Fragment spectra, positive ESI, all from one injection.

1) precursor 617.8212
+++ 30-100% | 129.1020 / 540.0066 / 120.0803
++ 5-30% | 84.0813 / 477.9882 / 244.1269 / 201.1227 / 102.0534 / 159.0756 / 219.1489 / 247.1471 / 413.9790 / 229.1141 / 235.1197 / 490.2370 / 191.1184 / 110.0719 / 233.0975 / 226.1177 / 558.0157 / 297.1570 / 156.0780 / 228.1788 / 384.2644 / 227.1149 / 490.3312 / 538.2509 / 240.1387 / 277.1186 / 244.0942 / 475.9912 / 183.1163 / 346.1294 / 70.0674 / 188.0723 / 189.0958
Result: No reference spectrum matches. Formula: undetermined. Low-mass fragments fit 159.0756 C6H11N2O3+, 120.0803 C8H10N+, 84.0813 C5H10N+. Eluted at 271 s.

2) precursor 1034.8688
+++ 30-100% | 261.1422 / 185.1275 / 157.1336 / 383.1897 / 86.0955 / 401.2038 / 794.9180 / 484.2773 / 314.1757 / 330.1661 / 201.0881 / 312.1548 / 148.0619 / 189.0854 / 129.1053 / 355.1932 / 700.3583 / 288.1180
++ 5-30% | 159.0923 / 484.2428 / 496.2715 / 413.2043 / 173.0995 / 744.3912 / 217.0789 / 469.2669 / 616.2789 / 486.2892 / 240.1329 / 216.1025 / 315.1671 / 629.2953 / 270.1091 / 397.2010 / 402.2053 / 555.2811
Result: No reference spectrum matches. Formula: undetermined. Low-mass fragments fit 157.1336 C8H17N2O+, 86.0955 C5H12N+. Eluted at 292 s.

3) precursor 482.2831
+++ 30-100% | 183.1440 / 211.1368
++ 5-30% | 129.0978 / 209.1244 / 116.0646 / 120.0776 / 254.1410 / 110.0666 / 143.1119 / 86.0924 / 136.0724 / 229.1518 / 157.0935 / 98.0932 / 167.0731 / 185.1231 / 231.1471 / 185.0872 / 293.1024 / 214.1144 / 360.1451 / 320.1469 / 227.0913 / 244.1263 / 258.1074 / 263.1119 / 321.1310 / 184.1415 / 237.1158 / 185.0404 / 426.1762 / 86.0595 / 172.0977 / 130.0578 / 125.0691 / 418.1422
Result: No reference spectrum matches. Formula: undetermined. Low-mass fragments fit 86.0595 C4H8NO+. Eluted at 245 s.

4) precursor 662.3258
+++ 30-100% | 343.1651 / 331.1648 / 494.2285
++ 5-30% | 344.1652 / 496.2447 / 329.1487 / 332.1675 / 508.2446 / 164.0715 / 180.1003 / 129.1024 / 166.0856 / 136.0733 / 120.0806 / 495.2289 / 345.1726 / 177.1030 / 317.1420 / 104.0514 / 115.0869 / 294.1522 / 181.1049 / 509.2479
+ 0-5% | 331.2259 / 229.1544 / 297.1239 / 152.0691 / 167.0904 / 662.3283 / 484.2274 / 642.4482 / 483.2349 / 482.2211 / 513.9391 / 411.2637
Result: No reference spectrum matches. Formula: undetermined. Low-mass fragments fit 129.1024 C6H13N2O+, 120.0806 C8H10N+, 115.0869 C5H11N2O+. Eluted at 302 s.

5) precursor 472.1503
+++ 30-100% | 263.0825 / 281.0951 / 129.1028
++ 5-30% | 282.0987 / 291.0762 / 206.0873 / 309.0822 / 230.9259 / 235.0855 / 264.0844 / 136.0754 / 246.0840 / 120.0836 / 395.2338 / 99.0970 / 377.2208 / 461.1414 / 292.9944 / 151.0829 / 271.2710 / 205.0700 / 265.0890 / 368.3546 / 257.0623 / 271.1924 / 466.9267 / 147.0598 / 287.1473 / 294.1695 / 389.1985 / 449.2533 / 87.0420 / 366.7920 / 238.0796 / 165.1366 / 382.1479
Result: Tentative composition C26H22N3O6+. Eluted at 290 s.

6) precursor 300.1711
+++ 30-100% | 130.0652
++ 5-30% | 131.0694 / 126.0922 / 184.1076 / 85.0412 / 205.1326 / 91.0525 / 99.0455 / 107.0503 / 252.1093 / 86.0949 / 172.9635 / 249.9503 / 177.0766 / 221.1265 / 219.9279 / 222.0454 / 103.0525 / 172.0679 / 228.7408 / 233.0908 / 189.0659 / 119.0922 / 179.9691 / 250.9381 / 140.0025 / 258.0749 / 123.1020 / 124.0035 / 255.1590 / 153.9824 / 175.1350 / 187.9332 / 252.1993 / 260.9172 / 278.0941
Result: Fragments: 205.1326 C12H17N2O+, 189.0659 C10H9N2O2+, 184.1076 C8H14N3O2+, 130.0652 C9H8N+. Likely formula C17H21N3O2 ([M+H]+, ion C17H22N3O2+). Eluted at 231 s.

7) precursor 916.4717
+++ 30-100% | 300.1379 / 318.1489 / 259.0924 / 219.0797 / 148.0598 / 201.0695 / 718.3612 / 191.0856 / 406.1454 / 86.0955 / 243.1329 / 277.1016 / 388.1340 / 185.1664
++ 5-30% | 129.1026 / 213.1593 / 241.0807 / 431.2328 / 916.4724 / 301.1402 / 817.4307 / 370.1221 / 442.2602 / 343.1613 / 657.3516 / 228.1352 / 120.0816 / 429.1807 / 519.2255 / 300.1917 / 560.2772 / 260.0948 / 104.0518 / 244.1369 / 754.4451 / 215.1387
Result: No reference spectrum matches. Formula: undetermined. Low-mass fragments fit 129.1026 C6H13N2O+, 120.0816 C8H10N+, 86.0955 C5H12N+. Eluted at 274 s.

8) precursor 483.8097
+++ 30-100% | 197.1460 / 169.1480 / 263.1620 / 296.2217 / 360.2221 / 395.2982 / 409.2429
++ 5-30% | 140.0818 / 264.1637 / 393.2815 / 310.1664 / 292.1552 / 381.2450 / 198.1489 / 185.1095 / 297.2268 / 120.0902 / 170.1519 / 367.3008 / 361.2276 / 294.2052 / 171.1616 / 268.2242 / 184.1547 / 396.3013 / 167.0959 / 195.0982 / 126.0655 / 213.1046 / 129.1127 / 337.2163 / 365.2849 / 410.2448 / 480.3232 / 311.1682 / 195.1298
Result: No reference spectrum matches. Formula: undetermined. Low-mass fragments fit 129.1127 C5H13N4+, 126.0655 C5H8N3O+. Eluted at 256 s.

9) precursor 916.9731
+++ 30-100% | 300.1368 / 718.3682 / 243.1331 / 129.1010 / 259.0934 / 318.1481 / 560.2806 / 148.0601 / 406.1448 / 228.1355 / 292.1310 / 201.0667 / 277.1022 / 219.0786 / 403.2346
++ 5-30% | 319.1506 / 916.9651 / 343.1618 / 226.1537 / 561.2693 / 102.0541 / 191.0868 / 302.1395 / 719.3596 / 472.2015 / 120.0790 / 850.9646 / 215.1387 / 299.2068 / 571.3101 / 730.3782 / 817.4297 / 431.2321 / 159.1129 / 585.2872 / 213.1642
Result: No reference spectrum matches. Formula: undetermined. Low-mass fragments fit 102.0541 C4H8NO2+. Eluted at 275 s.

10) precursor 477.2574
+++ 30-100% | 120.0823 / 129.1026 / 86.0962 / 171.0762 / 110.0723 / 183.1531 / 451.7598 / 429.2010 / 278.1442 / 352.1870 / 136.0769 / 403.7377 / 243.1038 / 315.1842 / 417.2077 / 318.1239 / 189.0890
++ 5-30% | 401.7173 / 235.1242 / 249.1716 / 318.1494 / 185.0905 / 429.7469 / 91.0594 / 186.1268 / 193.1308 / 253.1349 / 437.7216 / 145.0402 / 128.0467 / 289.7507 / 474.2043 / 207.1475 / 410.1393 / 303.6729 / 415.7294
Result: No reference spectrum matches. Formula: undetermined. Low-mass fragments fit 171.0762 C7H11N2O3+, 129.1026 C6H13N2O+, 86.0962 C5H12N+. Eluted at 253 s.

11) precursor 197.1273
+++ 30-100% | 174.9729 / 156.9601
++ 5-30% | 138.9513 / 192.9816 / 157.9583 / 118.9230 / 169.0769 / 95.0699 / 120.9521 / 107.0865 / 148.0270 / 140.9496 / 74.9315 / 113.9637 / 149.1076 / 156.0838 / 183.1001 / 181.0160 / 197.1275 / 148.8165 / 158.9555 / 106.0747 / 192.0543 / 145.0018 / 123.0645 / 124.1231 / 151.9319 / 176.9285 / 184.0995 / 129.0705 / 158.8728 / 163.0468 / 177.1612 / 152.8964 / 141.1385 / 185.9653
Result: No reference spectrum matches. Formula: undetermined. Low-mass fragments fit 141.1385 C8H17N2+. Eluted at 287 s.

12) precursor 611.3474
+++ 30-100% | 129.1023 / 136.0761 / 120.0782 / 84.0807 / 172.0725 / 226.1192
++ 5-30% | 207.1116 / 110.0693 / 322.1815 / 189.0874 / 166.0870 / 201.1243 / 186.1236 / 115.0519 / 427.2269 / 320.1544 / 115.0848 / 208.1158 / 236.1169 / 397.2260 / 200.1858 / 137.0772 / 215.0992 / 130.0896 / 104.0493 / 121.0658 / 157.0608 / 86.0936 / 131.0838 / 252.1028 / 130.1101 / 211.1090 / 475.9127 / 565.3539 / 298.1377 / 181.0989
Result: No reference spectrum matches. Formula: undetermined. Low-mass fragments fit 166.0870 C9H12NO2+, 136.0761 C8H10NO+, 129.1023 C6H13N2O+, 104.0493 C7H6N+, 84.0807 C5H10N+. Eluted at 283 s.

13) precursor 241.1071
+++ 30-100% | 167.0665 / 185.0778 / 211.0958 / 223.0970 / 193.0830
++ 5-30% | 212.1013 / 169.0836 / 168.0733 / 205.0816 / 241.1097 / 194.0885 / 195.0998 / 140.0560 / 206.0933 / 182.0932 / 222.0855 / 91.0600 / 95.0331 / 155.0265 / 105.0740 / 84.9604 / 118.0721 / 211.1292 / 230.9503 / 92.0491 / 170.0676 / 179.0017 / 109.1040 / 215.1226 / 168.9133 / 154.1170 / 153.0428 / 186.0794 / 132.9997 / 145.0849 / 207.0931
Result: Tentative composition C12H17O5+. Much of the strong signal is not assigned to this ion. Eluted at 255 s.

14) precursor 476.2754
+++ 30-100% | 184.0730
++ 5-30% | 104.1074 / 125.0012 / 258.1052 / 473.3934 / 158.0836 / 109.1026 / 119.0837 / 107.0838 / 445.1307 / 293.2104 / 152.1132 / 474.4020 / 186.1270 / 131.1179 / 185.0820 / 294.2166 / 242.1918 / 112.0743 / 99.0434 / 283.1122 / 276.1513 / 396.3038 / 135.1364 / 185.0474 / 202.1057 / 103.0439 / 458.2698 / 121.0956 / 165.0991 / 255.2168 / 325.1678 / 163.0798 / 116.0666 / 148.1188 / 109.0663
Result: Tentative composition C21H44NNaO7P+. Class: Glycerophospholipids. Eluted at 319 s.

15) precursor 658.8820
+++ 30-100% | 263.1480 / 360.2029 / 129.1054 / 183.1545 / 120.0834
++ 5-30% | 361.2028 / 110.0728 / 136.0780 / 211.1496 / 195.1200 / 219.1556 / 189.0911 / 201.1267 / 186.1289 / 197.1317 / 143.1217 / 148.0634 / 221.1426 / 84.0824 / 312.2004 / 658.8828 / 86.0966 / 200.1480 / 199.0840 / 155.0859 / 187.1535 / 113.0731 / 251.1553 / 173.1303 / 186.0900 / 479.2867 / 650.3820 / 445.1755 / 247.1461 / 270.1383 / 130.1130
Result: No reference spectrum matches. Formula: undetermined. Low-mass fragments fit 155.0859 C12H11+, 86.0966 C5H12N+. Eluted at 251 s.

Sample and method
Organisms in the study include: Staphylococcus aureus, Staphylococcus haemolyticus, Acinetobacter pittii, Pantoea conspicua
Acquired on: maXis
Run details: method: C18 reversed phase, positive mode, maXis Impact; extract: 50% methanol; material: bacterial isolate extract
Project: Metabolome vs Metagenome Project
Tags: Bacteria, ISS
MassIVE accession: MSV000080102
